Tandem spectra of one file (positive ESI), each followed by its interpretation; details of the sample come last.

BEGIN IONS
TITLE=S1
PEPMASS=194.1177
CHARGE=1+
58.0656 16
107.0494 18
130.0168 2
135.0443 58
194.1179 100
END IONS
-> C11H16NO2+; most likely C11H16NO2 as [M]+. No structure assigned. It comes off at 12.4 min.
Structure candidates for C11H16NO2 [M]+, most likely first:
  (4-carboxyphenyl)methyl-trimethylazanium, C[N+](C)(C)Cc1ccc(C(=O)O)cc1: 0.53
  (3-carboxyphenyl)methyl-trimethylazanium, C[N+](C)(C)Cc1cccc(C(=O)O)c1: 0.06
  none of these: 0.41
Fragment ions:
  58.0656 = C3H8N+
  107.0494 = C7H7O+ (C4H9NO lost)
  135.0443 = C8H7O2+ (C3H9N lost)
  194.1179 = C11H16NO2+ (precursor)

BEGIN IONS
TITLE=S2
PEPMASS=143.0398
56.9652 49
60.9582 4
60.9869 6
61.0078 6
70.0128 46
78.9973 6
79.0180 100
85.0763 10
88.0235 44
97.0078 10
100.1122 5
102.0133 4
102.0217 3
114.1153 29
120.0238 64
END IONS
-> Unknown. It comes off at 12.4 min.

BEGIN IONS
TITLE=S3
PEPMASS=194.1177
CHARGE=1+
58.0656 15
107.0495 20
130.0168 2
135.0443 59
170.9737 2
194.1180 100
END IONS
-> C11H16NO2+; most likely C11H16NO2 as [M]+. No structure assigned. It comes off at 12.5 min.
Structure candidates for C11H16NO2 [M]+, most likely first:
  (4-carboxyphenyl)methyl-trimethylazanium, C[N+](C)(C)Cc1ccc(C(=O)O)cc1: 0.52
  (3-carboxyphenyl)methyl-trimethylazanium, C[N+](C)(C)Cc1cccc(C(=O)O)c1: 0.06
  none of these: 0.42
Fragment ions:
  58.0656 = C3H8N+
  107.0495 = C7H7O+ (C4H9NO lost)
  135.0443 = C8H7O2+ (C3H9N lost)
  194.1180 = C11H16NO2+ (precursor)

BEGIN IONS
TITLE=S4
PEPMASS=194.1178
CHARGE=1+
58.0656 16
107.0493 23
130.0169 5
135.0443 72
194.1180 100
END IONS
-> C11H16NO2+; most likely C11H16NO2 as [M]+. No structure assigned. It comes off at 12.6 min.
Structure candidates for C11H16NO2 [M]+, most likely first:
  (4-carboxyphenyl)methyl-trimethylazanium, C[N+](C)(C)Cc1ccc(C(=O)O)cc1: 0.52
  (3-carboxyphenyl)methyl-trimethylazanium, C[N+](C)(C)Cc1cccc(C(=O)O)c1: 0.06
  none of these: 0.42
Fragment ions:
  58.0656 = C3H8N+
  107.0493 = C7H7O+ (C4H9NO lost)
  135.0443 = C8H7O2+ (C3H9N lost)
  194.1180 = C11H16NO2+ (precursor)

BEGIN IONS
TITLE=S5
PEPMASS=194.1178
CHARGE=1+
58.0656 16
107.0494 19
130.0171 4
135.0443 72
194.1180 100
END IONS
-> C11H16NO2+; most likely C11H16NO2 as [M]+. No structure assigned. It comes off at 12.8 min.
Structure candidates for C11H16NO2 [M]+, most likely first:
  (4-carboxyphenyl)methyl-trimethylazanium, C[N+](C)(C)Cc1ccc(C(=O)O)cc1: 0.52
  (3-carboxyphenyl)methyl-trimethylazanium, C[N+](C)(C)Cc1cccc(C(=O)O)c1: 0.06
  none of these: 0.42
Fragment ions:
  58.0656 = C3H8N+
  107.0494 = C7H7O+ (C4H9NO lost)
  135.0443 = C8H7O2+ (C3H9N lost)
  194.1180 = C11H16NO2+ (precursor)

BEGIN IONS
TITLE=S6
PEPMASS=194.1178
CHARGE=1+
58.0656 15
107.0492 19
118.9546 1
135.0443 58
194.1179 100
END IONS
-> C11H16NO2+; most likely C11H16NO2 as [M]+. No structure assigned. It comes off at 12.9 min.
Structure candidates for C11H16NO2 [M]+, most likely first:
  (4-carboxyphenyl)methyl-trimethylazanium, C[N+](C)(C)Cc1ccc(C(=O)O)cc1: 0.52
  (3-carboxyphenyl)methyl-trimethylazanium, C[N+](C)(C)Cc1cccc(C(=O)O)c1: 0.06
  none of these: 0.42
Fragment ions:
  58.0656 = C3H8N+
  107.0492 = C7H7O+ (C4H9NO lost)
  135.0443 = C8H7O2+ (C3H9N lost)
  194.1179 = C11H16NO2+ (precursor)

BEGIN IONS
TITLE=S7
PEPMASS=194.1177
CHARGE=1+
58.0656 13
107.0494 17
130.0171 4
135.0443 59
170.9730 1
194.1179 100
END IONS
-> C11H16NO2+; most likely C11H16NO2 as [M]+. No structure assigned. It comes off at 13.0 min.
Structure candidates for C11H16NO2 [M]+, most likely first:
  (4-carboxyphenyl)methyl-trimethylazanium, C[N+](C)(C)Cc1ccc(C(=O)O)cc1: 0.52
  (3-carboxyphenyl)methyl-trimethylazanium, C[N+](C)(C)Cc1cccc(C(=O)O)c1: 0.06
  none of these: 0.42
Fragment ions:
  58.0656 = C3H8N+
  107.0494 = C7H7O+ (C4H9NO lost)
  135.0443 = C8H7O2+ (C3H9N lost)
  194.1179 = C11H16NO2+ (precursor)

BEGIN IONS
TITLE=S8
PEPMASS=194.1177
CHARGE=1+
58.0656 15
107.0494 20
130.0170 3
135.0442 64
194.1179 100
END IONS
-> C11H16NO2+; most likely C11H16NO2 as [M]+. No structure assigned. It comes off at 13.2 min.
Structure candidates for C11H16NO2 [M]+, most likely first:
  (4-carboxyphenyl)methyl-trimethylazanium, C[N+](C)(C)Cc1ccc(C(=O)O)cc1: 0.52
  (3-carboxyphenyl)methyl-trimethylazanium, C[N+](C)(C)Cc1cccc(C(=O)O)c1: 0.06
  none of these: 0.42
Fragment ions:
  58.0656 = C3H8N+
  107.0494 = C7H7O+ (C4H9NO lost)
  135.0442 = C8H7O2+ (C3H9N lost)
  194.1179 = C11H16NO2+ (precursor)

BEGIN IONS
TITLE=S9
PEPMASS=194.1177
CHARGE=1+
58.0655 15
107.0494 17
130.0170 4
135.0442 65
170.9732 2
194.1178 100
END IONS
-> C11H16NO2+; most likely C11H16NO2 as [M]+. No structure assigned. It comes off at 13.3 min.
Structure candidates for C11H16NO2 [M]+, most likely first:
  (4-carboxyphenyl)methyl-trimethylazanium, C[N+](C)(C)Cc1ccc(C(=O)O)cc1: 0.52
  (3-carboxyphenyl)methyl-trimethylazanium, C[N+](C)(C)Cc1cccc(C(=O)O)c1: 0.06
  none of these: 0.42
Fragment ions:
  58.0655 = C3H8N+
  107.0494 = C7H7O+ (C4H9NO lost)
  135.0442 = C8H7O2+ (C3H9N lost)
  194.1178 = C11H16NO2+ (precursor)

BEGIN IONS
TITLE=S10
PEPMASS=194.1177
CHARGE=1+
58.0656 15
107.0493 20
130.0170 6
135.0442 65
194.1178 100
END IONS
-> C11H16NO2+; most likely C11H16NO2 as [M]+. No structure assigned. It comes off at 13.6 min.
Structure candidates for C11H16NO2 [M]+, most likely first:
  (4-carboxyphenyl)methyl-trimethylazanium, C[N+](C)(C)Cc1ccc(C(=O)O)cc1: 0.52
  (3-carboxyphenyl)methyl-trimethylazanium, C[N+](C)(C)Cc1cccc(C(=O)O)c1: 0.06
  none of these: 0.42
Fragment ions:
  58.0656 = C3H8N+
  107.0493 = C7H7O+ (C4H9NO lost)
  135.0442 = C8H7O2+ (C3H9N lost)
  194.1178 = C11H16NO2+ (precursor)

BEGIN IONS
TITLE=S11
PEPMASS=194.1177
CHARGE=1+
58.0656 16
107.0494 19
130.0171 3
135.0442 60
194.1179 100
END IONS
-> C11H16NO2+; most likely C11H16NO2 as [M]+. No structure assigned. It comes off at 13.9 min.
Structure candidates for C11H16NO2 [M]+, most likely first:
  (4-carboxyphenyl)methyl-trimethylazanium, C[N+](C)(C)Cc1ccc(C(=O)O)cc1: 0.52
  (3-carboxyphenyl)methyl-trimethylazanium, C[N+](C)(C)Cc1cccc(C(=O)O)c1: 0.06
  none of these: 0.42
Fragment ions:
  58.0656 = C3H8N+
  107.0494 = C7H7O+ (C4H9NO lost)
  135.0442 = C8H7O2+ (C3H9N lost)
  194.1179 = C11H16NO2+ (precursor)

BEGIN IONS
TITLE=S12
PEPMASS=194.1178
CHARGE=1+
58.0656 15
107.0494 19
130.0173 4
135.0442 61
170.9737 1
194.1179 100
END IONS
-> C11H16NO2+; most likely C11H16NO2 as [M]+. No structure assigned. It comes off at 14.0 min.
Structure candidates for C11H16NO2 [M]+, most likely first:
  (4-carboxyphenyl)methyl-trimethylazanium, C[N+](C)(C)Cc1ccc(C(=O)O)cc1: 0.52
  (3-carboxyphenyl)methyl-trimethylazanium, C[N+](C)(C)Cc1cccc(C(=O)O)c1: 0.06
  none of these: 0.42
Fragment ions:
  58.0656 = C3H8N+
  107.0494 = C7H7O+ (C4H9NO lost)
  135.0442 = C8H7O2+ (C3H9N lost)
  194.1179 = C11H16NO2+ (precursor)

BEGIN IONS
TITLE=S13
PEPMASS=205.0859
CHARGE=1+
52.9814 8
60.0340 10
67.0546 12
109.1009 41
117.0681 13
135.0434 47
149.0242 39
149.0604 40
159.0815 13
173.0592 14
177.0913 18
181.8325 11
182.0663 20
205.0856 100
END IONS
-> Ion formula probably C12H13O3+. It comes off at 14.3 min.
Fragment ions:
  67.0546 = C5H7+
  135.0434 = C8H7O2+ (C4H6O lost)
  149.0242 = C8H5O3+ (C4H8 lost)
  149.0604 = C9H9O2+ (C3H4O lost)
  159.0815 = C11H11O+ (CH2O2 lost)
  173.0592 = C11H9O2+ (CH4O lost)
  177.0913 = C11H13O2+ (CO lost)
  205.0856 = C12H13O3+ (precursor)

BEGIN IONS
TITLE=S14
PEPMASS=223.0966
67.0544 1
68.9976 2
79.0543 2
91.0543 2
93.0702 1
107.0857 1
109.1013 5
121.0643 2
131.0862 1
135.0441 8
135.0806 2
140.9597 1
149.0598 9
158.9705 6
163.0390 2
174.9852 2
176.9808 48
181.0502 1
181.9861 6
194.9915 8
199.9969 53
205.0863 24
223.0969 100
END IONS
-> C12H15O4+; most likely C12H14O4 as [M+H]+. No structure assigned. It comes off at 14.3 min.

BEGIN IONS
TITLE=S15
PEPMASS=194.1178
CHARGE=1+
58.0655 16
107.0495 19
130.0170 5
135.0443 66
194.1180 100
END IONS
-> C11H16NO2+; most likely C11H16NO2 as [M]+. No structure assigned. It comes off at 14.5 min.
Structure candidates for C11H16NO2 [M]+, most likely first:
  (4-carboxyphenyl)methyl-trimethylazanium, C[N+](C)(C)Cc1ccc(C(=O)O)cc1: 0.52
  (3-carboxyphenyl)methyl-trimethylazanium, C[N+](C)(C)Cc1cccc(C(=O)O)c1: 0.06
  none of these: 0.42
Fragment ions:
  58.0655 = C3H8N+
  107.0495 = C7H7O+ (C4H9NO lost)
  135.0443 = C8H7O2+ (C3H9N lost)
  194.1180 = C11H16NO2+ (precursor)

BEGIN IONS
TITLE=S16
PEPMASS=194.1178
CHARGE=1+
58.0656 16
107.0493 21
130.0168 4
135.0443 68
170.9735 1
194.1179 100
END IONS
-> C11H16NO2+; most likely C11H16NO2 as [M]+. No structure assigned. It comes off at 14.6 min.
Structure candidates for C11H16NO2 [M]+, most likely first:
  (4-carboxyphenyl)methyl-trimethylazanium, C[N+](C)(C)Cc1ccc(C(=O)O)cc1: 0.52
  (3-carboxyphenyl)methyl-trimethylazanium, C[N+](C)(C)Cc1cccc(C(=O)O)c1: 0.06
  none of these: 0.42
Fragment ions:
  58.0656 = C3H8N+
  107.0493 = C7H7O+ (C4H9NO lost)
  135.0443 = C8H7O2+ (C3H9N lost)
  194.1179 = C11H16NO2+ (precursor)

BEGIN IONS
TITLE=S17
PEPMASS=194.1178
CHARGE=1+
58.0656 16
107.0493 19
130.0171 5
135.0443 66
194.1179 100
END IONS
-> C11H16NO2+; most likely C11H16NO2 as [M]+. No structure assigned. It comes off at 14.9 min.
Structure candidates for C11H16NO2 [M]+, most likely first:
  (4-carboxyphenyl)methyl-trimethylazanium, C[N+](C)(C)Cc1ccc(C(=O)O)cc1: 0.52
  (3-carboxyphenyl)methyl-trimethylazanium, C[N+](C)(C)Cc1cccc(C(=O)O)c1: 0.06
  none of these: 0.42
Fragment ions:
  58.0656 = C3H8N+
  107.0493 = C7H7O+ (C4H9NO lost)
  135.0443 = C8H7O2+ (C3H9N lost)
  194.1179 = C11H16NO2+ (precursor)

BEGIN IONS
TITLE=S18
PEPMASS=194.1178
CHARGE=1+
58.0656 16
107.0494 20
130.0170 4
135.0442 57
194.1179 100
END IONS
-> C11H16NO2+; most likely C11H16NO2 as [M]+. No structure assigned. It comes off at 15.0 min.
Structure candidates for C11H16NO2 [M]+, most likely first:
  (4-carboxyphenyl)methyl-trimethylazanium, C[N+](C)(C)Cc1ccc(C(=O)O)cc1: 0.52
  (3-carboxyphenyl)methyl-trimethylazanium, C[N+](C)(C)Cc1cccc(C(=O)O)c1: 0.06
  none of these: 0.42
Fragment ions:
  58.0656 = C3H8N+
  107.0494 = C7H7O+ (C4H9NO lost)
  135.0442 = C8H7O2+ (C3H9N lost)
  194.1179 = C11H16NO2+ (precursor)

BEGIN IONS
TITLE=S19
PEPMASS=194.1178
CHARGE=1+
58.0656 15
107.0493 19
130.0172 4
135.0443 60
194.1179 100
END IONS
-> C11H16NO2+; most likely C11H16NO2 as [M]+. No structure assigned. It comes off at 15.3 min.
Structure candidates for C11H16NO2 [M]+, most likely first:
  (4-carboxyphenyl)methyl-trimethylazanium, C[N+](C)(C)Cc1ccc(C(=O)O)cc1: 0.52
  (3-carboxyphenyl)methyl-trimethylazanium, C[N+](C)(C)Cc1cccc(C(=O)O)c1: 0.06
  none of these: 0.42
Fragment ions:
  58.0656 = C3H8N+
  107.0493 = C7H7O+ (C4H9NO lost)
  135.0443 = C8H7O2+ (C3H9N lost)
  194.1179 = C11H16NO2+ (precursor)

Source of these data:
Species: Camellia sinensis
Instrument: Thermo Q-Exactive Focus
Material: dark tea leaves
Dataset: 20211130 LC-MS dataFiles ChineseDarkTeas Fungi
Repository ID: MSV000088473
